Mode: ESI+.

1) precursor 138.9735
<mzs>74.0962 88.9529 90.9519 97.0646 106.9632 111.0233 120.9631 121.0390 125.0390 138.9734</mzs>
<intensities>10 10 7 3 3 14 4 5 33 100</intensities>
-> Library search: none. No confident formula. Neutral losses: H2O to 120.9631. Observed at 13.0 min.

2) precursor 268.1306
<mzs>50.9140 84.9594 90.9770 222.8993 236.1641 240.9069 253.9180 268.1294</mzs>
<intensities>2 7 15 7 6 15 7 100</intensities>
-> Best ion formula, uncertain: C15H19NNaO2+. Another ion of the same compound would help confirm this. Observed at 12.7 min.

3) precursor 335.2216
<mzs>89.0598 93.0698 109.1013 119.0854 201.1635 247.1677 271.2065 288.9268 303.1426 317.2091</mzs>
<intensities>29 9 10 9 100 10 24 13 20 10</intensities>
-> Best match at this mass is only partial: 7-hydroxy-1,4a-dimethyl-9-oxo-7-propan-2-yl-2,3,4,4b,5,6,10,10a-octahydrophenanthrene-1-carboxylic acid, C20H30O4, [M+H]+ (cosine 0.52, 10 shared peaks). Formula candidates: C20H31O4+ (43% of fragment height). If right, neutral C20H30O4, [M+H]+. If C20H31O4+: peaks explained: 201.1635 C15H21+, 119.0854 C9H11+, 109.1013 C8H13+, 93.0698 C7H9+. Neutral losses: CH2O2 + H2O to 271.2065. Observed at 13.1 min.

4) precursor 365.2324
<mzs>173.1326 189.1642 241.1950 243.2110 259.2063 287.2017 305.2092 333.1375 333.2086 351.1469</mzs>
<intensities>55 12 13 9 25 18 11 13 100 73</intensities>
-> Best ion formula, uncertain: C21H33O5+. Observed at 12.7 min.

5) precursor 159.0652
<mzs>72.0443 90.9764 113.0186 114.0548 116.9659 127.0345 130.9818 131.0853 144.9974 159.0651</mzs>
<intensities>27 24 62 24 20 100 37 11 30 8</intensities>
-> Best ion formula, uncertain: C7H11O4+. This spectrum alone may not be enough to confirm it. Some main peaks are unassigned, so the spectrum may be mixed. Observed at 10.3 min.

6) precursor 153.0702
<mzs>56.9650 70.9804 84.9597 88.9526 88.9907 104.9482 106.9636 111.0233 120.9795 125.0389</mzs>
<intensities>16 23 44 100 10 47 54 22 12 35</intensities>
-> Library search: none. No confident formula. Neutral losses: C2H4 to 125.0389, C3H6 to 111.0233. Observed at 12.2 min.

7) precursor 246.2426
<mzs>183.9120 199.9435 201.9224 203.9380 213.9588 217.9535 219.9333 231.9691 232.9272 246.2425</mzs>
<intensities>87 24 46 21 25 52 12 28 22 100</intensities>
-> Best ion formula, uncertain: C14H32NO2+. Some main peaks are unassigned, so the spectrum may be mixed. Observed at 12.0 min.

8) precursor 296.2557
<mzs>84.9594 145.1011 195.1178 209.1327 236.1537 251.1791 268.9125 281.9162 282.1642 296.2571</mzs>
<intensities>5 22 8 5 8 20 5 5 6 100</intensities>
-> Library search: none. No confident formula. Observed at 12.4 min.

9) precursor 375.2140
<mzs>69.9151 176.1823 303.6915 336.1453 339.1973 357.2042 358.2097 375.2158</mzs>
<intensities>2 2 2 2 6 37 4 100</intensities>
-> Tentatively PGI2, CCCCCC(O)C=CC1C(O)CC2OC(=CCCCC(=O)O)CC21 (C20H32O5, [M+Na]+). Estimated probability 0.61. Observed at 11.3 min.
Chance of each structure for C20H32O5 [M+Na]+: PGI2, CCCCCC(O)C=CC1C(O)CC2OC(=CCCCC(=O)O)CC21: 61%; Prostaglandin E2, CCCCCC(O)C=CC1C(O)CC(=O)C1CC=CCCCC(=O)O: 9%; PGD2 (LMFA03010004), CCCCCC(O)C=CC1C(=O)CC(O)C1CC=CCCCC(=O)O: 7%; none of these: 23%
Annotated peaks: m/z 357.2042 C20H30NaO4+ (loss of H2O); m/z 375.2158 C20H32NaO5+ precursor

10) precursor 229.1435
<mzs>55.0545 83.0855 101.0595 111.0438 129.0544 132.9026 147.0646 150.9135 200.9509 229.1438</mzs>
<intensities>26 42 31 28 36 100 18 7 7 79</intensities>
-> Best ion formula, uncertain: C12H21O4+. This spectrum alone may not be enough to confirm it. Estimated probability 0.84. Observed at 11.2 min.
Chance of each structure for C12H20O4 [M+H]+: 1,8-dioxacyclotetradecane-2,7-dione, O=C1CCCCC(=O)OCCCCCCO1: 17%; none of these: 83%
Annotated peaks: m/z 55.0545 C4H7+; m/z 83.0855 C6H11+; m/z 101.0595 C5H9O2+; m/z 111.0438 C6H7O2+; m/z 129.0544 C6H9O3+; m/z 147.0646 C6H11O4+ (loss of C6H10); m/z 229.1438 C12H21O4+ precursor

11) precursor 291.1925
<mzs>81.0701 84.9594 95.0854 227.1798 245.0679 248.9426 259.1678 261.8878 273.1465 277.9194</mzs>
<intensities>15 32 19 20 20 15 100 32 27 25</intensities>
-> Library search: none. No confident formula. Observed at 12.9 min.

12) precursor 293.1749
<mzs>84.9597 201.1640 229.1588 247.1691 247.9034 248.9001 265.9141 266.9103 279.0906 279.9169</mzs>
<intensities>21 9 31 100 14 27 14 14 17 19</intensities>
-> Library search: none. Formula candidates: C17H25O4+ (36% of fragment height). If right, neutral C17H24O4, [M+H]+. If C17H25O4+: peaks explained: 247.1691 C16H23O2+, 229.1588 C16H21O+, 201.1640 C15H21+. Neutral losses: CH2O2 to 247.1691, CH2O2 + H2O to 229.1588. Observed at 11.4 min.

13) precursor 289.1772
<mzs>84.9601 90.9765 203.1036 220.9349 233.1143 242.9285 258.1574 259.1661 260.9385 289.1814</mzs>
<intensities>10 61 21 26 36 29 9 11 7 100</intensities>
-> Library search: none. No confident formula. Neutral losses: CH2O to 259.1661, C4H8 to 233.1143. Observed at 13.0 min.

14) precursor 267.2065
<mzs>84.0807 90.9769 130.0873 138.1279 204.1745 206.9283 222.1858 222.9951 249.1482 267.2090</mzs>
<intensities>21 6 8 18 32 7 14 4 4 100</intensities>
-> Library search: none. Formula candidates: C15H27N2O2+ (33% of fragment height). Neutral losses: CH3NO to 222.1858. Observed at 11.2 min.

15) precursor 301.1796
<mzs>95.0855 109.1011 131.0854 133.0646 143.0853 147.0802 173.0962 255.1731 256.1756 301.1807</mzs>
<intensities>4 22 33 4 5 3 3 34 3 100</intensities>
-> Likely formula C19H24O3 ([M+H]+, ion C19H25O3+). Estimated probability 0.97. Observed at 13.4 min.
Chance of each structure for C19H24O3 [M+H]+: Angustanoic acid G, CC(=O)c1ccc2c(c1)CCC1C(C)(C(=O)O)CCCC21C: 49%; none of these: 51%
Annotated peaks: m/z 95.0855 C7H11+; m/z 109.1011 C8H13+; m/z 131.0854 C10H11+; m/z 133.0646 C9H9O+; m/z 143.0853 C11H11+; m/z 147.0802 C10H11O+; m/z 173.0962 C12H13O+; m/z 301.1807 C19H25O3+ precursor

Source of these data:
Species: Mus musculus
MS platform: Q Exactive HF
Material: pancreatic islets
Project: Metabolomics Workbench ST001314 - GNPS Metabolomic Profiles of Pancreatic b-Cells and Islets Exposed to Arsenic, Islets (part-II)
